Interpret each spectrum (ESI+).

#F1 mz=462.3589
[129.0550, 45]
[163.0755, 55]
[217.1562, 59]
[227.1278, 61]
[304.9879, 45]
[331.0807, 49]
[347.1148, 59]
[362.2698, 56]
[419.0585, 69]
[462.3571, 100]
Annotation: Tentative composition C28H48NO4+. A better scan would help confirm this. Some main peaks are unassigned, so the spectrum may be mixed. RT 280 s.

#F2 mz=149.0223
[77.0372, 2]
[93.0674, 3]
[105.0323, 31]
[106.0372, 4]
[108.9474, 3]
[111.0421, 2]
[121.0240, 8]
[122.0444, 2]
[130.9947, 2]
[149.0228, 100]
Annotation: Ion formula C8H5O3+; adduct and structure open. A better scan would help confirm this. RT 271 s.

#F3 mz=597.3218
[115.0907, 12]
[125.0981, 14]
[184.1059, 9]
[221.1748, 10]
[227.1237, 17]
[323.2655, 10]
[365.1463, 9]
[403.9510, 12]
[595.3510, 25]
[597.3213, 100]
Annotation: Tentative composition C29H50NaO11+. A better scan would help confirm this. RT 301 s.

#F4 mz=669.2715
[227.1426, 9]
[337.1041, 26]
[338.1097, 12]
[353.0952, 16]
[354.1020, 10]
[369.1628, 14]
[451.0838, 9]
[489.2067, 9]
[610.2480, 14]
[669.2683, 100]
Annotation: Tentative composition C30H46NaO15+. A better scan would help confirm this. RT 277 s.
Assigned peaks: m/z 227.1426 C16H19O+; m/z 451.0838 C18H20NaO12+; m/z 489.2067 C24H34NaO9+; m/z 669.2683 C30H46NaO15+ precursor

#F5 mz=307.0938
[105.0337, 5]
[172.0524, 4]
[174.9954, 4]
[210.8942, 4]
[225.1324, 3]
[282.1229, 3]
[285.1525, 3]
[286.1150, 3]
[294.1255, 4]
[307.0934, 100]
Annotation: Tentative composition C17H16NaO4+. RT 293 s.

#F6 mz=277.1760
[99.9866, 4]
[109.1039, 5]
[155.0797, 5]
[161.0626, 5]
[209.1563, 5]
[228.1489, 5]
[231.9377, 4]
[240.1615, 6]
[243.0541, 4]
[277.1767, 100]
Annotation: Tentative composition C15H26NaO3+. A better scan would help confirm this. RT 279 s.

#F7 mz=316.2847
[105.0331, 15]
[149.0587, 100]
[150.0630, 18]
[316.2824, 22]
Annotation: Tentative composition C18H38NO3+. A better scan would help confirm this. RT 298 s.

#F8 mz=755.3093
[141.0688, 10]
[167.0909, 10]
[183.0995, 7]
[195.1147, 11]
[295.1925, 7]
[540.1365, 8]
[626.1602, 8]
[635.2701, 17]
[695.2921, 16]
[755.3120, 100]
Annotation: Tentative composition C34H52NaO17+. A better scan would help confirm this. RT 286 s.

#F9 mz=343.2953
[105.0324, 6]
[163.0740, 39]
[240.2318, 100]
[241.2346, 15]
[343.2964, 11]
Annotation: Tentative composition C19H39N2O3+. A better scan would help confirm this. RT 270 s.
Assigned peaks: m/z 105.0324 C7H5O+; m/z 240.2318 C15H30NO+; m/z 343.2964 C19H39N2O3+ precursor

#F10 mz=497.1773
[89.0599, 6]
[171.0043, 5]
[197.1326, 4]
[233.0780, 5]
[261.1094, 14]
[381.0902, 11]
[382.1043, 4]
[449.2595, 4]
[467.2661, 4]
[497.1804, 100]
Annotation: Tentative composition C25H30NaO9+. RT 295 s.

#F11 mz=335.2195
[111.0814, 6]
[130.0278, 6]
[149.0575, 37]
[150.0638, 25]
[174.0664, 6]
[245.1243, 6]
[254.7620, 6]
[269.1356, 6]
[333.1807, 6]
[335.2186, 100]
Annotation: Tentative composition C18H32NaO4+. A better scan would help confirm this. RT 284 s.

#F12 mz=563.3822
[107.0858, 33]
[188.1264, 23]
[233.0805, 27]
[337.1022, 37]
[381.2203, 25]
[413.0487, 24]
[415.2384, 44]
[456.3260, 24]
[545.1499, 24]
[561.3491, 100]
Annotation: Low-mass fragments fit 107.0858 C8H11+. No formula scored well. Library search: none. RT 277 s.

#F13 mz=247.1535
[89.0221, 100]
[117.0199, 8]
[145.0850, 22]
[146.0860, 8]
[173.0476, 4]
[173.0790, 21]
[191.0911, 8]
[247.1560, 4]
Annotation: Tentative composition C12H23O5+. A better scan would help confirm this. RT 283 s.

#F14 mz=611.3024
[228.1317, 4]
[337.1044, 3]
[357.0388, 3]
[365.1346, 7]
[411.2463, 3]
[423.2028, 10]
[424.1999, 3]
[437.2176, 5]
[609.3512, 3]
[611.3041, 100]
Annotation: Ion formula C29H48NaO12+; adduct and structure open. A better scan would help confirm this. RT 294 s.

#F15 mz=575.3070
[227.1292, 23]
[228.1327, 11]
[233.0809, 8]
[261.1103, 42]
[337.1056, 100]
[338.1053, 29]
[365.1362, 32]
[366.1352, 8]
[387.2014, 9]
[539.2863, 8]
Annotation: Tentative composition C28H47O12+. A better scan would help confirm this. Some main peaks are unassigned, so the spectrum may be mixed. RT 285 s.

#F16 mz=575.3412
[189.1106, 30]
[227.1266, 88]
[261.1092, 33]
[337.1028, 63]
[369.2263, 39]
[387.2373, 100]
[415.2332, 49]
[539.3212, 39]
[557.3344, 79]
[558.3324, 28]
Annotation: Tentative composition C29H51O11+. RT 300 s.
Assigned peaks: m/z 227.1266 C12H19O4+; m/z 369.2263 C20H33O6+; m/z 387.2373 C20H35O7+; m/z 415.2332 C21H35O8+; m/z 539.3212 C29H47O9+ (2 H2O lost); m/z 557.3344 C29H49O10+ (H2O lost)

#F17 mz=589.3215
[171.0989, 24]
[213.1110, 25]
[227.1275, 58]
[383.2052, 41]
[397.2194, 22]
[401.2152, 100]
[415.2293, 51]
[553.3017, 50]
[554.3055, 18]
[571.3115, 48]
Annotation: Tentative composition C29H49O12+. RT 295 s.
Assigned peaks: m/z 213.1110 C11H17O4+; m/z 227.1275 C12H19O4+; m/z 383.2052 C20H31O7+; m/z 397.2194 C21H33O7+; m/z 401.2152 C20H33O8+; m/z 553.3017 C29H45O10+ (2 H2O lost); m/z 571.3115 C29H47O11+ (H2O lost)

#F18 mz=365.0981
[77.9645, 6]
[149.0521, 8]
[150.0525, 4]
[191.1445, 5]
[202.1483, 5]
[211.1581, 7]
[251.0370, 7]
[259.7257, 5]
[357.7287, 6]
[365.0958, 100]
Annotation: Tentative composition C19H18NaO6+. A better scan would help confirm this. RT 299 s.

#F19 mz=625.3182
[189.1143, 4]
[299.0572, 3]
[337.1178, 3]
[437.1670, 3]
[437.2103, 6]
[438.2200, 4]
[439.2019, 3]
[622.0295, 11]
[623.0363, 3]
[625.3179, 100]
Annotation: Tentative composition C30H50NaO12+. A better scan would help confirm this. RT 306 s.

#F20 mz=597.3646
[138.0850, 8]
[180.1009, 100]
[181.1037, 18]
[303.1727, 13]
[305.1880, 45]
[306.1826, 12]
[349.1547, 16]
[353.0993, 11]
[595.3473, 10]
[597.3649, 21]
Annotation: [M+H]+ of C33H48N4O6, probably Stercobilinogen, CCC1C(=O)NC(Cc2[nH]c(Cc3[nH]c(CC4NC(=O)C(C)C4CC)c(C)c3CCC(=O)O)c(CCC(=O)O)c2C)C1C. RT 282 s.
Assigned peaks: m/z 180.1009 C10H14NO2+; m/z 349.1547 C21H21N2O3+; m/z 353.0993 C18H15N3O5+•; m/z 597.3649 C33H49N4O6+ precursor
Candidates for C33H48N4O6 [M+H]+, with the chance of each: Stercobilinogen, CCC1C(=O)NC(Cc2[nH]c(Cc3[nH]c(CC4NC(=O)C(C)C4CC)c(C)c3CCC(=O)O)c(CCC(=O)O)c2C)C1C 0.71; other 0.29

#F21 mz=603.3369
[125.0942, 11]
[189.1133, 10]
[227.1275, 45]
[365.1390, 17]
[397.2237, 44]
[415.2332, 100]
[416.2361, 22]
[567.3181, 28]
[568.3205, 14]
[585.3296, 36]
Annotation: Tentative composition C30H51O12+. RT 306 s.
Assigned peaks: m/z 227.1275 C12H19O4+; m/z 397.2237 C21H33O7+; m/z 415.2332 C21H35O8+; m/z 567.3181 C30H47O10+ (2 H2O lost); m/z 568.3205 C30H48O10+•; m/z 585.3296 C30H49O11+ (H2O lost)

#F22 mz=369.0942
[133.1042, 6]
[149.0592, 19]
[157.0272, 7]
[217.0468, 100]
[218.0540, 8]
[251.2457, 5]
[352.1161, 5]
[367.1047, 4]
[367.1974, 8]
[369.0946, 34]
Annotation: Tentative composition C18H18NaO7+. RT 297 s.
Assigned peaks: m/z 149.0592 C9H9O2+; m/z 217.0468 C10H10NaO4+; m/z 369.0946 C18H18NaO7+ precursor

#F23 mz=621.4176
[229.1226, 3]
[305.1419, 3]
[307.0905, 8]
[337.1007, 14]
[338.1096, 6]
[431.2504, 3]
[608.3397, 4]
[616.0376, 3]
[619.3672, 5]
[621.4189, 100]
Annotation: Ion formula C30H62NaO11+; adduct and structure open. This ion alone may not settle the call. RT 294 s.

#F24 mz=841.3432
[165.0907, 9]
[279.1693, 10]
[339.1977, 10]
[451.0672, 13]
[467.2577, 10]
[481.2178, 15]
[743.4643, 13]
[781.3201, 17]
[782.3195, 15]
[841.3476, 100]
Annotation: Tentative composition C38H58NaO19+. A better scan would help confirm this. RT 296 s.

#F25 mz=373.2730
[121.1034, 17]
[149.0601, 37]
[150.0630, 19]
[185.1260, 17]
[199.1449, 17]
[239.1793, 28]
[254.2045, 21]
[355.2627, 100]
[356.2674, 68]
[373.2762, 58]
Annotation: Precursor loses H2O to 355.2627. No formula scored well. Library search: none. RT 271 s.

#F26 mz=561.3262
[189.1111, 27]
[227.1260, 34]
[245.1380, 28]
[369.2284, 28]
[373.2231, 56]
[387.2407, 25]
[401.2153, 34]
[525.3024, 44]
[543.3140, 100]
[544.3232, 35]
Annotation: Tentative composition C28H49O11+. RT 289 s.
Assigned peaks: m/z 189.1111 C9H17O4+; m/z 245.1380 C12H21O5+; m/z 369.2284 C20H33O6+; m/z 373.2231 C19H33O7+; m/z 401.2153 C20H33O8+; m/z 525.3024 C28H45O9+ (2 H2O lost); m/z 543.3140 C28H47O10+ (H2O lost); m/z 544.3232 C28H48O10+•

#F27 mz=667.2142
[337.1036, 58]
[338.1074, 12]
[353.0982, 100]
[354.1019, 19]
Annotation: Formula candidates: C31H40O14P+, score 0.27; C36H36NaO11+, score 0.14. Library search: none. RT 267 s.

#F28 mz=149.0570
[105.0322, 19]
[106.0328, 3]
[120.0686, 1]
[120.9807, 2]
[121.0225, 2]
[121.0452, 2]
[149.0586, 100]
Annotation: Tentative composition C7H10NaO2+. A better scan would help confirm this. RT 274 s.

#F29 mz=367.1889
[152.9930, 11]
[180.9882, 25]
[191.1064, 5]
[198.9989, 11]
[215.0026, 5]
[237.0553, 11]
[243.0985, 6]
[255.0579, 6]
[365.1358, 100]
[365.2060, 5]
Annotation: Tentative composition C16H32O7P+. A better scan would help confirm this. Some main peaks are unassigned, so the spectrum may be mixed. RT 302 s.

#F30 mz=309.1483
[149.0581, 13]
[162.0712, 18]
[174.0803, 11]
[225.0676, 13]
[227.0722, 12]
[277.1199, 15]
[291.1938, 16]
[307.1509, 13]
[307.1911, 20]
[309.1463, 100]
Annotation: Tentative composition C20H21O3+. A better scan would help confirm this. RT 280 s.

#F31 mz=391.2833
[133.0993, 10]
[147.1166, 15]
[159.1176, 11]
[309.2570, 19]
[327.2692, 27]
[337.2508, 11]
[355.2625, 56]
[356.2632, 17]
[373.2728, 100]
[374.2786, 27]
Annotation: Ion formula C24H39O4+; adduct and structure open. Class: Steroids and steroid derivatives. A better scan would help confirm this. RT 285 s.
Assigned peaks: m/z 147.1166 C11H15+; m/z 309.2570 C23H33+ (CH6O4 lost); m/z 327.2692 C23H35O+ (CH2O2 + H2O lost); m/z 337.2508 C24H33O+ (3 H2O lost); m/z 355.2625 C24H35O2+ (2 H2O lost); m/z 373.2728 C24H37O3+ (H2O lost)
Candidates for C24H38O4 [M+H]+, with the chance of each: 12-Ketolithocholic acid, CC(CCC(=O)O)C1CCC2C3CCC4CC(O)CCC4(C)C3CC(=O)C12C 0.09; 3beta-Hydroxy-11-oxo-5beta-cholan-24-oic Acid, CC(CCC(=O)O)C1CCC2C3CCC4CC(O)CCC4(C)C3C(=O)CC12C 0.05; 7alpha-hydroxy-3-oxo-5beta-cholan-24-oate, CC(CCC(=O)O)C1CCC2C3C(O)CC4CC(=O)CCC4(C)C3CCC12C 0.03; other 0.83

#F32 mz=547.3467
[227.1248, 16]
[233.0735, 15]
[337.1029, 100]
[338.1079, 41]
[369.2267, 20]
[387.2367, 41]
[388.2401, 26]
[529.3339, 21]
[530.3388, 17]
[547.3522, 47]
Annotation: Tentative composition C28H51O10+. A better scan would help confirm this. Some main peaks are unassigned, so the spectrum may be mixed. RT 294 s.

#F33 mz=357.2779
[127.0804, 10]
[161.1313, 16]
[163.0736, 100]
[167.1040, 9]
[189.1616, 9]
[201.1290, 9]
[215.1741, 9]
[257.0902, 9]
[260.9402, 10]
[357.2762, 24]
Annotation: Ion formula C24H37O2+; adduct and structure open. A better scan would help confirm this. Some main peaks are unassigned, so the spectrum may be mixed. RT 280 s.

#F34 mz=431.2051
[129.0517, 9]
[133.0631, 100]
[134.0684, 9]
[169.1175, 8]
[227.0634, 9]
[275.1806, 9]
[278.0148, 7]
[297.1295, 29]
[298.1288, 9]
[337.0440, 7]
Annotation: Tentative composition C24H31O7+. A better scan would help confirm this. Some main peaks are unassigned, so the spectrum may be mixed. RT 289 s.

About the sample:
Organism or sample type: Homo sapiens
Mass spectrometer: maXis
Material: feces
Project: Danone fermentation study
Accession: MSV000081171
